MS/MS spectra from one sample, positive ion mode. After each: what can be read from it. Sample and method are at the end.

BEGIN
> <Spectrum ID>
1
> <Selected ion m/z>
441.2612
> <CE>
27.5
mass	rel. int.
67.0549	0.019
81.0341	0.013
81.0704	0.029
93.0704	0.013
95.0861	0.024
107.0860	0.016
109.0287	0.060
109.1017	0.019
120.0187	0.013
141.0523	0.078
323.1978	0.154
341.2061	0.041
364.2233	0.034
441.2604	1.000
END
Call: Peaks explained: 323.1978 C20H28NaO2+, 141.0523 C5H10NaO3+, 109.0287 C6H5O2+. Best ion formula, uncertain: C25H38NaO5+. (p = 0.83).

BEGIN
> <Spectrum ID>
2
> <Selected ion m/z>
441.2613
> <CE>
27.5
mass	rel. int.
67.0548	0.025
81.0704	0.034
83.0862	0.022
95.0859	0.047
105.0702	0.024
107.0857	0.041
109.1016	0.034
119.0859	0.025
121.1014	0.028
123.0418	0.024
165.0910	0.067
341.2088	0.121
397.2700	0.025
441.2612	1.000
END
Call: Main product ions: 341.2088 C20H30NaO3+, 165.0910 C10H13O2+. Best ion formula, uncertain: C25H38NaO5+. (p = 0.82).

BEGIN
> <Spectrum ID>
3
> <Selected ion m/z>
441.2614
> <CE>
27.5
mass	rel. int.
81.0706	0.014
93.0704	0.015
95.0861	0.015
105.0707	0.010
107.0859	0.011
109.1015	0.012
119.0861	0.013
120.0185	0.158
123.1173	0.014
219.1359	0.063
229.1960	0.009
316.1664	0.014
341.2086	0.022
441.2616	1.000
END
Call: Fragments: 341.2086 C20H30NaO3+, 219.1359 C12H20NaO2+, 93.0704 C7H9+. Best ion formula, uncertain: C25H38NaO5+. (p = 0.61).

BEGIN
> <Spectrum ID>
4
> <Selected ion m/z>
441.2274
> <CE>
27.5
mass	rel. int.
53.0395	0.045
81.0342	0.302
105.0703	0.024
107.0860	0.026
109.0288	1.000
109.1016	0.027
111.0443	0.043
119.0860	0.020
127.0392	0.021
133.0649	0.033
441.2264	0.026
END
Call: Best ion formula, uncertain: C26H33O6+. The call may need more than this one scan. (p = 0.54).

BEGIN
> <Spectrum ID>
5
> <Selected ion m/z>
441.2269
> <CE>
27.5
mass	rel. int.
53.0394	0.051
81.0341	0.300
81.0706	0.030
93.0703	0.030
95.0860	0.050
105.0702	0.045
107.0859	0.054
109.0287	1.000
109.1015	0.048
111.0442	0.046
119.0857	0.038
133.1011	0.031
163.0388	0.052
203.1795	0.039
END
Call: Tentative formulas, best first: C26H33O6+ 0.77. Under C26H33O6+: fragments: 163.0388 C9H7O3+, 109.0287 C6H5O2+, 107.0859 C8H11+, 95.0860 C7H11+, 81.0341 C5H5O+, 53.0394 C4H5+.

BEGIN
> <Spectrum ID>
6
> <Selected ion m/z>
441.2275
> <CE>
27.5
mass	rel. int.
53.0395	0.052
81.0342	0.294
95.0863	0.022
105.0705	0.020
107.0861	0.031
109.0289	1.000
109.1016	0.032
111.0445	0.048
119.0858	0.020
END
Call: Tentative formulas, best first: C26H33O6+ 0.88. Under C26H33O6+: assigned ions: 109.0289 C6H5O2+, 81.0342 C5H5O+.

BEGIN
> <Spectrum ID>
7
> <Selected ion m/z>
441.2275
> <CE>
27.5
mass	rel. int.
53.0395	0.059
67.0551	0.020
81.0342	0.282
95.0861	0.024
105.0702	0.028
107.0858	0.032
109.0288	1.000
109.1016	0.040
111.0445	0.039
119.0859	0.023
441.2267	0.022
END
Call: Best ion formula, uncertain: C26H33O6+. The call may need more than this one scan. (p = 0.69).

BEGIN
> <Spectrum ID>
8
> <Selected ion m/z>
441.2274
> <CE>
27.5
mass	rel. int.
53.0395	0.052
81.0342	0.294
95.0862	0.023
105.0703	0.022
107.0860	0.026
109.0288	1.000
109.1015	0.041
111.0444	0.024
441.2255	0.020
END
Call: Best ion formula, uncertain: C26H33O6+. The call may need more than this one scan. (p = 0.53).

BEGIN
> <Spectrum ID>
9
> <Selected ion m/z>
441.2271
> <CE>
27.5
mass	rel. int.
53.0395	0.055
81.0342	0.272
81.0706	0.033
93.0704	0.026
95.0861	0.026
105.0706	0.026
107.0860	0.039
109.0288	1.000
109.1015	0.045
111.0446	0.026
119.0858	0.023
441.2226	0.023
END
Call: Best ion formula, uncertain: C26H33O6+. The call may need more than this one scan. (p = 0.67).

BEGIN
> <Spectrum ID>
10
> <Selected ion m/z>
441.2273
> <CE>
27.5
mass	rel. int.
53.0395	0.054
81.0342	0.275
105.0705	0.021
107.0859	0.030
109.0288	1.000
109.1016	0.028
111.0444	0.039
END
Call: Tentative formulas, best first: C26H33O6+ 0.90. Under C26H33O6+: assigned ions: 109.0288 C6H5O2+, 81.0342 C5H5O+, 53.0395 C4H5+.

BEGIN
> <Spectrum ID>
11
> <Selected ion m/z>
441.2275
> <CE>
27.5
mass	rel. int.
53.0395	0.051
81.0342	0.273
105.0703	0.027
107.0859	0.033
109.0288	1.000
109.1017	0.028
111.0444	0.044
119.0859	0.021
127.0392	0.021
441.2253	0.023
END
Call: Best ion formula, uncertain: C26H33O6+. The call may need more than this one scan. (p = 0.69).

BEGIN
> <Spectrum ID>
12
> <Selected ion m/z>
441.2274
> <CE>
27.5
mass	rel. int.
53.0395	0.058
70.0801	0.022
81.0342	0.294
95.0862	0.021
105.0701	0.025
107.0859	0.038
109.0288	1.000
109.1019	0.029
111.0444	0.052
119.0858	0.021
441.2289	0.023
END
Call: Tentative formulas, best first: C26H33O6+ 0.82. Under C26H33O6+: main product ions: 109.0288 C6H5O2+, 81.0342 C5H5O+.

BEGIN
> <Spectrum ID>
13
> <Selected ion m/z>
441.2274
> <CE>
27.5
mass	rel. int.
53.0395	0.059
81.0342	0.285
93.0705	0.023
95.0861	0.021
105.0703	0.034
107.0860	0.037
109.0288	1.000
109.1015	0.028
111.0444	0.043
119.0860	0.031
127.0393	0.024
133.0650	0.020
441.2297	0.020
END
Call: Best ion formula, uncertain: C26H33O6+. The call may need more than this one scan. (p = 0.65).

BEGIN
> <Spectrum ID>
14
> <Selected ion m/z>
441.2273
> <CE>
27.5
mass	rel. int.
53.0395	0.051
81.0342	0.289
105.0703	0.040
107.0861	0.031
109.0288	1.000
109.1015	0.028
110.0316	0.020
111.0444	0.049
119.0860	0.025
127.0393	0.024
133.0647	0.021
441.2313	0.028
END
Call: Best ion formula, uncertain: C26H33O6+. The call may need more than this one scan. (p = 0.53).

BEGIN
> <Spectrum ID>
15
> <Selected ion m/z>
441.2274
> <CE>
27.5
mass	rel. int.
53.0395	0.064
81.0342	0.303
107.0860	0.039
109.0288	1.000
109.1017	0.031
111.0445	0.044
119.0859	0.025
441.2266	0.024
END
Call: Tentative formulas, best first: C26H33O6+ 0.81. Under C26H33O6+: main product ions: 109.0288 C6H5O2+, 81.0342 C5H5O+, 53.0395 C4H5+.

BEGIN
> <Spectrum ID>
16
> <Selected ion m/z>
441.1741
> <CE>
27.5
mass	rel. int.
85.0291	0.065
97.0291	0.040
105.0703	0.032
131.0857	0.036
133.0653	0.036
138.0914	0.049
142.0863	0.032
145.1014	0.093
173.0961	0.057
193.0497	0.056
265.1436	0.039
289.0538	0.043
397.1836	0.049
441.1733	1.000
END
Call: Mass differences fit C6H8O6 to 265.1436. Fragments with one fitting formula: 145.1014 C11H13+, 138.0914 C8H12NO+, 85.0291 C4H5O2+.

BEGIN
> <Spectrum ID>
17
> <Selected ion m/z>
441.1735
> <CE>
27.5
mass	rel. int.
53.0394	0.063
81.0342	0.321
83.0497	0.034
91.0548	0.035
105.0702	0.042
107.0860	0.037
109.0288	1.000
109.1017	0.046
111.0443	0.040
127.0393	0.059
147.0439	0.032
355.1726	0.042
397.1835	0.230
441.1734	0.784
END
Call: Mass differences fit CO2 to 397.1835. Best ion formula, uncertain: C19H30NaO10+. The call may need more than this one scan. (p = 0.66).

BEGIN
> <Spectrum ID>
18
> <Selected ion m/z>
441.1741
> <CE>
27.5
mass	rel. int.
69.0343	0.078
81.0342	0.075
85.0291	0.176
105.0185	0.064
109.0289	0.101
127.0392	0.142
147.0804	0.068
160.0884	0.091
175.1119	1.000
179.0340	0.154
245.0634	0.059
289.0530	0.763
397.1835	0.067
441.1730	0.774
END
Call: Fragments with one fitting formula: 127.0392 C6H7O3+, 109.0289 C6H5O2+, 85.0291 C4H5O2+. Tentative formulas, best first: C19H30NaO10+ 0.16; C25H29O5S+ 0.12.

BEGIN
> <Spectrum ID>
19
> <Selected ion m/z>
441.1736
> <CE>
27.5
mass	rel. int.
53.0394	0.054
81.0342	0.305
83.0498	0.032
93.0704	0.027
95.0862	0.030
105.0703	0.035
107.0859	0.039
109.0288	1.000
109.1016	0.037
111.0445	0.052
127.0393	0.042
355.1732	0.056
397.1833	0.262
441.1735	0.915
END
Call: Best ion formula, uncertain: C19H30NaO10+. The call may need more than this one scan. (p = 0.67).

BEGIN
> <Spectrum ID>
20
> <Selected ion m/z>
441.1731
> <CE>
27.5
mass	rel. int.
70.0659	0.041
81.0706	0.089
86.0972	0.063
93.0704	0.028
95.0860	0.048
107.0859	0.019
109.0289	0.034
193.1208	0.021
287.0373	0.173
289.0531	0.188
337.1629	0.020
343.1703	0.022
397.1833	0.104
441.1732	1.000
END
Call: Mass differences fit CO2 to 397.1833. Fragments with one fitting formula: 95.0860 C7H11+, 86.0972 C5H12N+, 81.0706 C6H9+. Possible markers: 86.0972 (leucine or isoleucine immonium). Tentative formulas, best first: C23H23F2N4O3+ 0.08.

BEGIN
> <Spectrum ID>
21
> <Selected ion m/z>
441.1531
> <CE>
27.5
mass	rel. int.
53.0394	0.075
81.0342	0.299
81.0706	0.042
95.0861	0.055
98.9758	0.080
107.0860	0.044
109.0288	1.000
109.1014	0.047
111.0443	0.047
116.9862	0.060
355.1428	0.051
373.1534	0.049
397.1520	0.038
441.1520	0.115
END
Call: Fragments with one fitting formula: 109.0288 C6H5O2+, 95.0861 C7H11+, 81.0342 C5H5O+.

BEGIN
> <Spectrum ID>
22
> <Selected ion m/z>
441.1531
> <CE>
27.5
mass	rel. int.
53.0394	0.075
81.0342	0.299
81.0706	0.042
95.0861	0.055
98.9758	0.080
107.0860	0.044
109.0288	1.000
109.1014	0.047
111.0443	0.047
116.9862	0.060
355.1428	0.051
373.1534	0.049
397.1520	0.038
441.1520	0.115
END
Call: Fragments with one fitting formula: 109.0288 C6H5O2+, 95.0861 C7H11+, 81.0342 C5H5O+.

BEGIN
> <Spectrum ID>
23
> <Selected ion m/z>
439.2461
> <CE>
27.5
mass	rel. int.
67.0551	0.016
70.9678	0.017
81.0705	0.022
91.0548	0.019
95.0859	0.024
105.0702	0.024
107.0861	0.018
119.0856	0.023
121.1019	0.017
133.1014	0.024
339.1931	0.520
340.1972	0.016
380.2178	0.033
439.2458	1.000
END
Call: Assigned ions: 339.1931 C20H28NaO3+, 95.0859 C7H11+. Best ion formula, uncertain: C25H36NaO5+. (p = 0.88).

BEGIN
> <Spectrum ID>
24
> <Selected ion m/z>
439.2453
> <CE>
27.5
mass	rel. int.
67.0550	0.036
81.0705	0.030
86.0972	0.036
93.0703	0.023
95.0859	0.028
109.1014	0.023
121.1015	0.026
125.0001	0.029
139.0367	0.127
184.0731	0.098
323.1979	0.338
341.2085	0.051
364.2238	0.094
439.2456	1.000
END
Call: Fragments with one fitting formula: 95.0859 C7H11+, 86.0972 C5H12N+, 81.0705 C6H9+.

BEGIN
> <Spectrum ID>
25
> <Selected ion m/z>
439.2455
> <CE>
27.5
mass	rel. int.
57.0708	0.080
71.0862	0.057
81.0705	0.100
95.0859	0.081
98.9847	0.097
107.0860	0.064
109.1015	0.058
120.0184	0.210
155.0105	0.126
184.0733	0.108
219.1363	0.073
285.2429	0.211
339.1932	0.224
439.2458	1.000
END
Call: Fragments with one fitting formula: 107.0860 C8H11+, 95.0859 C7H11+, 81.0705 C6H9+.

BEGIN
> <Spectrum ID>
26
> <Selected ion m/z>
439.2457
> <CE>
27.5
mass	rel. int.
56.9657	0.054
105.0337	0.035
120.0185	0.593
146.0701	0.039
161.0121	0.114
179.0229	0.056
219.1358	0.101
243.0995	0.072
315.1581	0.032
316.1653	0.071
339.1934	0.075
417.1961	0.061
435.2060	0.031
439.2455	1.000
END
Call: Assigned ions: 339.1934 C20H28NaO3+, 243.0995 C13H16NaO3+, 219.1358 C12H20NaO2+. Best ion formula, uncertain: C25H36NaO5+. (p = 0.59).

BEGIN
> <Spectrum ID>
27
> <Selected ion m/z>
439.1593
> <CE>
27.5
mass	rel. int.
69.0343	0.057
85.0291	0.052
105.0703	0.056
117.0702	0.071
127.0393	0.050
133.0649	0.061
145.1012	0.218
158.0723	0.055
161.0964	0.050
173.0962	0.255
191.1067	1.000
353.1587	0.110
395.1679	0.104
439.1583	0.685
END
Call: Mass differences fit C3H2O3 to 353.1587. Fragments with one fitting formula: 145.1012 C11H13+, 117.0702 C9H9+, 105.0703 C8H9+. Tentative formulas, best first: C15H28N4O9P+ 0.25.

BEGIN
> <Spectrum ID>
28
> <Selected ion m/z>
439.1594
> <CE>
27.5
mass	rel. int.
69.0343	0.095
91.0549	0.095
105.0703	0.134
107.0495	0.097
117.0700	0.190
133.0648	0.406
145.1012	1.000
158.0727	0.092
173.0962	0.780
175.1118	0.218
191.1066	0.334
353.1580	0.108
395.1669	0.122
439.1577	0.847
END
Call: Tentative formulas, best first: C21H27O10+ 0.89. If right, neutral C21H26O10, [M+H]+. Under C21H27O10+: assigned ions: 173.0962 C12H13O+, 145.1012 C11H13+.

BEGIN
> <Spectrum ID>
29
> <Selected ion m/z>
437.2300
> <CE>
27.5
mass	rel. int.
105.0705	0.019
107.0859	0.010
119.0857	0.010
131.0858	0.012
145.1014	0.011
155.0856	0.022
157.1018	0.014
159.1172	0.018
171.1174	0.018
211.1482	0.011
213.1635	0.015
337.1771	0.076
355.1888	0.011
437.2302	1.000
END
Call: Fragment formulas: 337.1771 C20H26NaO3+, 159.1172 C12H15+, 155.0856 C12H11+, 105.0705 C8H9+. Best ion formula, uncertain: C25H34NaO5+. (p = 0.70).

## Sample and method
Study organism: Solidago canadensis
Acquired on: Q Exactive
Title: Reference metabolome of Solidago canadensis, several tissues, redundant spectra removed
